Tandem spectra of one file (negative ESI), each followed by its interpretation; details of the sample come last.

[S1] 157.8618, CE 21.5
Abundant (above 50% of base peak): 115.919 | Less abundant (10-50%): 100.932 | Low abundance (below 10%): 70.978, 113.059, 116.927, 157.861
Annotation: Likely inorganic or metal-containing ion. Estimated probability 0.80. Observed at 0.8 min.

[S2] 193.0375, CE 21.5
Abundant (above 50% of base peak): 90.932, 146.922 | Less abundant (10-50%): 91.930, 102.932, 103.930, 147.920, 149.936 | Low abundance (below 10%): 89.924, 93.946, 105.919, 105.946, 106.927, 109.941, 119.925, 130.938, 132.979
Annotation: Likely inorganic or metal-containing ion. Estimated probability 0.80. The spectrum may be mixed. Observed at 3.6 min.

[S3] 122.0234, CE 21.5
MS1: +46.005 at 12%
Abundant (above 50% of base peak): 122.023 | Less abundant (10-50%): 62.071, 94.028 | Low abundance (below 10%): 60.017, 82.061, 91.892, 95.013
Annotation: Precursor loses HCN to 95.013, CO to 94.028. Observed at 20.4 min.

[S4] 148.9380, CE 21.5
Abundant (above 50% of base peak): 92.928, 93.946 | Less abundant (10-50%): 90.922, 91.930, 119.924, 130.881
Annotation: Likely inorganic or metal-containing ion. Estimated probability 0.80. The spectrum may be mixed. Observed at 19.8 min.

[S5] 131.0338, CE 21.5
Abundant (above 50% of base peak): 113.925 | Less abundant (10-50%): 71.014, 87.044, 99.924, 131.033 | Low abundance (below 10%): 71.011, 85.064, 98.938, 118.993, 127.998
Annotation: No annotation. The spectrum may be mixed. Observed at 6.9 min.

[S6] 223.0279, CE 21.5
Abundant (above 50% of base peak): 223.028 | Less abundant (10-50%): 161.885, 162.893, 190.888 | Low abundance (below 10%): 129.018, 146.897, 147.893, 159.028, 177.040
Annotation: Likely inorganic or metal-containing ion. Estimated probability 0.80. The spectrum may be mixed. Observed at 11.2 min.

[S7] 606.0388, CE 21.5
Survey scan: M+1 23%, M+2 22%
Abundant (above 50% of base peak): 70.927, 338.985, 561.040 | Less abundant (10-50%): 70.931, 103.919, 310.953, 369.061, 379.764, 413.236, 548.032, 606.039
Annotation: Likely inorganic or metal-containing ion. Estimated probability 0.65. Observed at 3.0 min.

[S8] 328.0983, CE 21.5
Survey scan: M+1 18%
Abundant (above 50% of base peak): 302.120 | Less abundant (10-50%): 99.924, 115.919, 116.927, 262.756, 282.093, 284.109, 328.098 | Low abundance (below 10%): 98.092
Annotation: Precursor loses CO2 to 284.109, CH2O2 to 282.093. Observed at 2.9 min.

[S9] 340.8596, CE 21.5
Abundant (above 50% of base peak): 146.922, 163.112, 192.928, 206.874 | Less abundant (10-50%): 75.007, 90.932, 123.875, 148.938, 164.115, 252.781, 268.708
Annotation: Likely inorganic or metal-containing ion. Estimated probability 0.80. The spectrum may be mixed. Observed at 24.0 min.

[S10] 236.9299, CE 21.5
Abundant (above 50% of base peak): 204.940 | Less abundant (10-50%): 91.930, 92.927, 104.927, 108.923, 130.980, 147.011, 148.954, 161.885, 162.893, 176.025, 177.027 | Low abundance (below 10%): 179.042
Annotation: Likely inorganic or metal-containing ion. Estimated probability 0.80. The spectrum may be mixed. Observed at 24.0 min.

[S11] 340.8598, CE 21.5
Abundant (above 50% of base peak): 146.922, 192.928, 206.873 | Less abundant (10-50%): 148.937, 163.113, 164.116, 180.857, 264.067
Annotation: Likely inorganic or metal-containing ion. Estimated probability 0.80. The spectrum may be mixed. Observed at 19.8 min.

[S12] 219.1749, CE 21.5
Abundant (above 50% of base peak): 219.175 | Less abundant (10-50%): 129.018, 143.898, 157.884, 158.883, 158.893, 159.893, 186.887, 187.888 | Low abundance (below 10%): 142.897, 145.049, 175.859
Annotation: Likely inorganic or metal-containing ion. Estimated probability 0.80. The spectrum may be mixed. Observed at 8.8 min.

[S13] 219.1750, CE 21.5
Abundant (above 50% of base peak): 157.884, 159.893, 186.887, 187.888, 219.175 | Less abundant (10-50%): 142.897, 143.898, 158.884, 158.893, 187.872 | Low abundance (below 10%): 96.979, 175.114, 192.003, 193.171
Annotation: Likely inorganic or metal-containing ion. Estimated probability 0.80. The spectrum may be mixed. Observed at 21.5 min.

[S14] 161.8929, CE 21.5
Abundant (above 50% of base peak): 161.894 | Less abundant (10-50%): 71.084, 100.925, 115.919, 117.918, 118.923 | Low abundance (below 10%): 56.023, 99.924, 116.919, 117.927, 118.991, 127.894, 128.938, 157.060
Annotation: Likely inorganic or metal-containing ion. Estimated probability 0.80. The spectrum may be mixed. Observed at 8.2 min.

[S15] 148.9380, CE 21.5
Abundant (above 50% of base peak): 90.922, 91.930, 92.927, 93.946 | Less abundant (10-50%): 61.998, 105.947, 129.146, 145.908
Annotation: Likely inorganic or metal-containing ion. Estimated probability 0.80. The spectrum may be mixed. Observed at 20.7 min.

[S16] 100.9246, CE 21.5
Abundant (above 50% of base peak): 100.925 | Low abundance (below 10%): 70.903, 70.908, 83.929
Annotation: Likely inorganic or metal-containing ion. Estimated probability 0.80. The spectrum may be mixed. Observed at 8.3 min.

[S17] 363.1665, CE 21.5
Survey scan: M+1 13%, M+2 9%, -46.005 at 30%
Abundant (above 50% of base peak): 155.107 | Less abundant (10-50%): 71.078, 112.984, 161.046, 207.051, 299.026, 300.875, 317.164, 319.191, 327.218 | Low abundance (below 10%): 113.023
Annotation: Tentative composition C16H27O9-. Observed at 1.1 min.

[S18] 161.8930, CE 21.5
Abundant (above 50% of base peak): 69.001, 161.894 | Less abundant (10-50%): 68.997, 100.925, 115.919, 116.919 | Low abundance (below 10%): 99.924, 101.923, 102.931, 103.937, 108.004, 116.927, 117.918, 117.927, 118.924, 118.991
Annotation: Likely inorganic or metal-containing ion. Estimated probability 0.65. The spectrum may be mixed. Observed at 17.0 min.

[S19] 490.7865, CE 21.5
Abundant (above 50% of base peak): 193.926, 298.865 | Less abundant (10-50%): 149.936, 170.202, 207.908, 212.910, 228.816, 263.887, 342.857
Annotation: Likely inorganic or metal-containing ion. Estimated probability 0.65. Observed at 4.1 min.

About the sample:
Sample origin: Solanum lycopersicum
Mass spectrometer: Thermo Q Exactive Plus Orbitrap
Preparation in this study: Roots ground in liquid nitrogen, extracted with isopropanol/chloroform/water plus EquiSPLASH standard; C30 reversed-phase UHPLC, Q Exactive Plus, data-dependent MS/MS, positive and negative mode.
This injection: strain: Moneymaker; method: C30 reversed phase, negative mode; extract: isopropanol/chloroform/methanol lipid extraction; treatment: control (no waterlogging); material: roots
Study: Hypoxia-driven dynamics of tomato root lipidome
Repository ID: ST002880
